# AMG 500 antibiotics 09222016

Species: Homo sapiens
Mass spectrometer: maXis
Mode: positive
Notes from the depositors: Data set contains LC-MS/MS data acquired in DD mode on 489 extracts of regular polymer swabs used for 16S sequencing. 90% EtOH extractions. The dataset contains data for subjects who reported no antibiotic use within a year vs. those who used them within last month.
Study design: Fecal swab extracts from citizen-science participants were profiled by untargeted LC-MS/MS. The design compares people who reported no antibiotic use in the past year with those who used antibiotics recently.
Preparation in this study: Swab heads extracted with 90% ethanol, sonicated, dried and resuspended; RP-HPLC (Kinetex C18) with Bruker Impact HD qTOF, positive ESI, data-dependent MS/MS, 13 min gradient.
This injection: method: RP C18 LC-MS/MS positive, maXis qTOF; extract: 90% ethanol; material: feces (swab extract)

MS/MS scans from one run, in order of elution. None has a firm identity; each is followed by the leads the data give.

dict(Id="S1", ParentMz=265.2526, RtSec=393, moz=[265.2529,247.2418,135.1178,121.1010,111.1173,109.1020,97.1000,95.0860,83.0864,81.0696], relInt=[100,19,18,10,8,9,11,27,9,12], ann=["precursor","C18H31+ (loss of H2O)","","C9H13+","C8H15+","C8H13+","","C7H11+","C6H11+","C6H9+"])
Annotation: Composition C18H33O+; not identified further. A better scan would help confirm this.

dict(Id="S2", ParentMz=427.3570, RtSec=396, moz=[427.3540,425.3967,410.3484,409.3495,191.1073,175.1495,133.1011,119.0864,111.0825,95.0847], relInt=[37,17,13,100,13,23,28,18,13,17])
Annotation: Tentative composition C29H47O2+.

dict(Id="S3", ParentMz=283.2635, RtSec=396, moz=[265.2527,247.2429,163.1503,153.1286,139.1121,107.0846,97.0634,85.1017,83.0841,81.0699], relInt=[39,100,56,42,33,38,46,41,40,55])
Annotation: Composition C18H35O2+; not identified further.

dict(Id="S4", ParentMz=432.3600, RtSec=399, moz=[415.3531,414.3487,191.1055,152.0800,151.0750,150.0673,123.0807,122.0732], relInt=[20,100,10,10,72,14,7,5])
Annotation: Neutral losses: H2O to 414.3487. By mass alone: 123.0807 C8H11O+. Ranked ion formulas (unconfirmed): C24H51NO3P+ (54% of fragment height).

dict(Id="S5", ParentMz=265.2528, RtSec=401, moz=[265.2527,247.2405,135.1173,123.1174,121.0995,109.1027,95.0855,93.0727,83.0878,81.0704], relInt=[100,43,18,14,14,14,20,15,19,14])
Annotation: Composition C18H33O+; not identified further. A better scan would help confirm this.

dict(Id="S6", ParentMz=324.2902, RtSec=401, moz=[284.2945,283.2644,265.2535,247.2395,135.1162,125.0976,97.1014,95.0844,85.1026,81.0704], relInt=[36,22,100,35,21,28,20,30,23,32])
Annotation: Composition C20H38NO2+; not identified further. A better scan would help confirm this.

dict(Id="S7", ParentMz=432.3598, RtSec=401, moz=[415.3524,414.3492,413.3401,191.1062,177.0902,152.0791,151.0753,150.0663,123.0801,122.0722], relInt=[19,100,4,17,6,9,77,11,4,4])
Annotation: Neutral losses: H2O to 414.3492. By mass alone: 151.0753 C9H11O2+. Ranked ion formulas (unconfirmed): C24H51NO3P+ (61% of fragment height).

dict(Id="S8", ParentMz=304.3002, RtSec=402, moz=[304.3006,302.2812,266.2764,198.0940,163.1475,161.1290,121.0993,109.9131,81.0542,80.0499], relInt=[100,2,2,2,2,2,3,2,2,22], ann=["precursor","","","","C12H19+","","","","","C5H6N+"])
Annotation: Tentative composition C21H38N+. Class: Pyridines and derivatives.

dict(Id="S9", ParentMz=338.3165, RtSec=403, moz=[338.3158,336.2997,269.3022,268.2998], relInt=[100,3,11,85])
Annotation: Ranked ion formulas (unconfirmed): C20H40N3O+ (67% of fragment height). The first would be C20H39N3O as [M+H]+.

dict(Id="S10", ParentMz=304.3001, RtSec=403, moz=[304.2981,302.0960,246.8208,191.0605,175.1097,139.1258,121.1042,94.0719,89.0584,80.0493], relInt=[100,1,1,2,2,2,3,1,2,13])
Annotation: Tentative composition C21H38N+.

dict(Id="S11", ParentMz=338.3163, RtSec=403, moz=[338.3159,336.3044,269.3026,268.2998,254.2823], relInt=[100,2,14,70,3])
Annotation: Ranked ion formulas (unconfirmed): C20H40N3O+ (41% of fragment height).

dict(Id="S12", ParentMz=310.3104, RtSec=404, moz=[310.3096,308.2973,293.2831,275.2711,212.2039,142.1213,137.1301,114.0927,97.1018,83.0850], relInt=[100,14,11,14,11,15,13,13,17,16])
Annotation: Tentatively the lipid FA 20:1 amide (C20H39NO, [M+H]+).

dict(Id="S13", ParentMz=341.3052, RtSec=405, moz=[339.3185,323.2963,269.3045,265.2524,247.2419,135.1159,121.1004,95.0860,83.0854,81.0699], relInt=[47,29,42,100,49,23,26,26,22,27], ann=["","","","C18H33O+ (loss of C3H8O2)","C18H31+ (loss of C3H10O3)","C10H15+","C9H13+","C7H11+","C6H11+","C6H9+"])
Annotation: Ion C21H41O3+, likely [M+H]+ of C21H40O3; structure open. Class: Fatty Acyls.

dict(Id="S14", ParentMz=341.3050, RtSec=406, moz=[339.3205,323.2944,269.3017,266.2562,265.2516,247.2418,135.1160,121.1003,95.0859,81.0698], relInt=[34,20,13,17,100,43,16,16,13,11], ann=["","C21H39O2+ (loss of H2O)","","","C18H33O+ (loss of C3H8O2)","C18H31+ (loss of C3H10O3)","C10H15+","C9H13+","C7H11+","C6H9+"])
Annotation: Ion C21H41O3+, likely [M+H]+ of C21H40O3; structure open. Class: Fatty Acyls.

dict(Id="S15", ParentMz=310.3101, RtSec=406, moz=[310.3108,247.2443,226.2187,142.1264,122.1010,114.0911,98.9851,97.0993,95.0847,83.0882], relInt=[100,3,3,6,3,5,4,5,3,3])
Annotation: Tentative composition C20H40NO+.

dict(Id="S16", ParentMz=304.3003, RtSec=406, moz=[304.3008,302.2775,257.0927,243.1311,232.1278,137.1357,109.1030,89.0649,81.0550,80.0494], relInt=[100,2,2,2,2,2,2,2,3,26], ann=["precursor","","","","","","","","","C5H6N+"])
Annotation: Tentative composition C21H38N+. Class: Pyridines and derivatives. A better scan would help confirm this.

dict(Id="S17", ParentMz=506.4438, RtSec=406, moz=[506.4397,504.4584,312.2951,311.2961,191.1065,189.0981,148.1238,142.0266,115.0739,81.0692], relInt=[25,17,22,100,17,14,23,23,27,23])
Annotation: Unknown.

dict(Id="S18", ParentMz=341.3048, RtSec=407, moz=[339.3186,323.2935,269.3036,266.2540,265.2526,247.2421,135.1163,121.1011,109.1013,81.0702], relInt=[52,28,22,23,100,48,19,16,13,17], ann=["","C21H39O2+ (loss of H2O)","","","C18H33O+ (loss of C3H8O2)","C18H31+ (loss of C3H10O3)","C10H15+","C9H13+","C8H13+","C6H9+"])
Annotation: Ion C21H41O3+, likely [M+H]+ of C21H40O3; structure open. Class: Fatty Acyls.

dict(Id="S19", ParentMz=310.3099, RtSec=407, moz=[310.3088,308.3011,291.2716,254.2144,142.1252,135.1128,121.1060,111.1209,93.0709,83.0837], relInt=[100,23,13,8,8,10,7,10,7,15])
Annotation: Composition C20H40NO+; not identified further. A better scan would help confirm this.

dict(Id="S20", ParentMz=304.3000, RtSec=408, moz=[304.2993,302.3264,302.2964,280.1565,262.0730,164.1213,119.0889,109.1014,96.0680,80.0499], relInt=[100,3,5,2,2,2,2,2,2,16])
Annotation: [M]+ of C21H38N; a weak lead is Cetylpyridinium, CCCCCCCCCCCCCCCC[n+]1ccccc1 or something close to it.

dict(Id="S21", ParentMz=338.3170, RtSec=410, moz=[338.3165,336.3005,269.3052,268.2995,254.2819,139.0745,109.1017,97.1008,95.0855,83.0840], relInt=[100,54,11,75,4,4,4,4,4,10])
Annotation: By mass alone: 97.1008 C7H13+. Ranked ion formulas (unconfirmed): C20H40N3O+ (50% of fragment height).

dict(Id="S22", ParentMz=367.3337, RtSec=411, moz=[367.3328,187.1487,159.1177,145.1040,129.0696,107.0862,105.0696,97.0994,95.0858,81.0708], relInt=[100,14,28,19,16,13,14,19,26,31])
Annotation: By mass alone: 129.0696 C10H9+, 105.0696 C8H9+, 95.0858 C7H11+.

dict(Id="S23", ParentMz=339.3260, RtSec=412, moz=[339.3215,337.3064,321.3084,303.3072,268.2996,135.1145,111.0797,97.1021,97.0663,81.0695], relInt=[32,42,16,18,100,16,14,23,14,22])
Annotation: Tentative composition C22H43O2+.

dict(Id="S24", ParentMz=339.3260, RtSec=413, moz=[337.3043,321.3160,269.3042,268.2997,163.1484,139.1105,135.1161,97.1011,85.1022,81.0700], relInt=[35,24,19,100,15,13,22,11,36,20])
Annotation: Tentative composition C22H43O2+. A better scan would help confirm this.

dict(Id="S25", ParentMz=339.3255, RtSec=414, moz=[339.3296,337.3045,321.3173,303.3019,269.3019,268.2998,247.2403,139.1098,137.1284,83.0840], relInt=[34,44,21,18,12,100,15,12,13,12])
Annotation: Tentative composition C22H43O2+.

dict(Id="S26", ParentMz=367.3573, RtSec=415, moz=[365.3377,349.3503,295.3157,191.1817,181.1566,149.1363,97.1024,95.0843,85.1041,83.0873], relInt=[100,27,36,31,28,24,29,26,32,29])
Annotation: No confident match or formula.

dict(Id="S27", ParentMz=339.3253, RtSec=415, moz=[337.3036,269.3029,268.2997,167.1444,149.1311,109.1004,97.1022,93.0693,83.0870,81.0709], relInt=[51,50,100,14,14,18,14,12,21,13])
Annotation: Tentative composition C22H43O2+.

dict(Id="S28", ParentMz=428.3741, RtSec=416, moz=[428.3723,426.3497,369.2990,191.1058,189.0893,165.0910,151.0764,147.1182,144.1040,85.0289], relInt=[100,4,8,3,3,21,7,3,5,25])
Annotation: By mass alone: 165.0910 C10H13O2+, 85.0289 C4H5O2+. Ranked ion formulas (unconfirmed): C25H50NO4+ (42% of fragment height).

dict(Id="S29", ParentMz=445.3677, RtSec=417, moz=[428.3643,427.3579,231.1370,205.1191,203.1061,177.0908,166.0946,165.0908,164.0822,149.0980], relInt=[53,49,11,12,9,12,12,100,9,10], ann=["C29H48O2+•","C29H47O2+ (loss of H2O)","C15H19O2+","","C13H15O2+","C11H13O2+","","C10H13O2+","",""])
Annotation: Ion C29H49O3+, likely [M+H]+ of C29H48O3; structure open. Class: Prenol lipids.
Candidates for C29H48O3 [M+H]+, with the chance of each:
Cc1c(C)c2c(c(C)c1O)CC(=O)C(C)(CCCC(C)CCCC(C)CCCC(C)C)O2 0.04
Cc1c(C)c2c(c(C)c1O)CCC(C)(CCCC(C)CCCC(C)CCCC(C)C=O)O2 (in silico) 0.03
Cc1c(C)c2c(c(C)c1O)CCC(C)(CCCC(C)CCCC(C)CCCC1(C)CO1)O2 (in silico) 0.03
other 0.90

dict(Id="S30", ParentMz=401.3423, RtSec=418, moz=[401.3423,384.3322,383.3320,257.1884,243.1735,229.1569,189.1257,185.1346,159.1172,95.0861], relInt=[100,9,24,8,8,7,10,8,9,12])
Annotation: Composition C27H45O2+; not identified further.

dict(Id="S31", ParentMz=429.3737, RtSec=418, moz=[429.3760,205.1226,166.0934,165.0909,137.0968,85.0281], relInt=[8,5,8,100,6,10], ann=["precursor","C13H17O2+","","C10H13O2+","C9H13O+","C4H5O2+"])
Annotation: Ion C29H49O2+, likely [M+H]+ of C29H48O2; structure open. Class: Prenol lipids.
Candidates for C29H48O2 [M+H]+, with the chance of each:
Cc1c(C)c2c(c(C)c1O)CCC(C)(C=CCC(C)CCCC(C)CCCC(C)C)O2 0.19
Cc1c(C)c2c(c(C)c1O)CCC(C)(CCCC(C)CCCC(C)CCC1CC1C)O2 0.05
C=C(C)C(CCC(C)CCCC(C)C)CCC1(C)CCc2c(C)c(O)c(C)c(C)c2O1 0.04
CCCCCCCCCCCCCC=CCC1(C)CCc2c(C)c(O)c(C)c(C)c2O1 0.03
other 0.69

dict(Id="S32", ParentMz=422.3629, RtSec=418, moz=[422.3636,405.3501,404.3499,159.1186,158.1174,140.1069,97.1023,97.0642], relInt=[66,3,10,5,100,17,8,7], ann=["precursor","","","","C8H16NO2+","C8H14NO+","","C6H9O+"])
Annotation: Ion C26H48NO3+, likely [M+H]+ of C26H47NO3; structure open. A better scan would help confirm this.

dict(Id="S33", ParentMz=422.3633, RtSec=419, moz=[422.3646,405.3600,404.3511,159.1196,158.1174,140.1061,97.1001,97.0647,95.0856], relInt=[64,4,7,5,100,20,7,7,4], ann=["precursor","","C26H46NO2+ (loss of H2O)","","C8H16NO2+","C8H14NO+","C7H13+","C6H9O+",""])
Annotation: Ion C26H48NO3+, likely [M+H]+ of C26H47NO3; structure open.

dict(Id="S34", ParentMz=422.3635, RtSec=420, moz=[422.3637,405.3516,404.3510,158.1176,140.1057,109.1029,97.1001,97.0659], relInt=[58,5,14,100,19,3,7,5], ann=["precursor","","C26H46NO2+ (loss of H2O)","C8H16NO2+","","","C7H13+",""])
Annotation: Ion C26H48NO3+, likely [M+H]+ of C26H47NO3; structure open. A better scan would help confirm this.
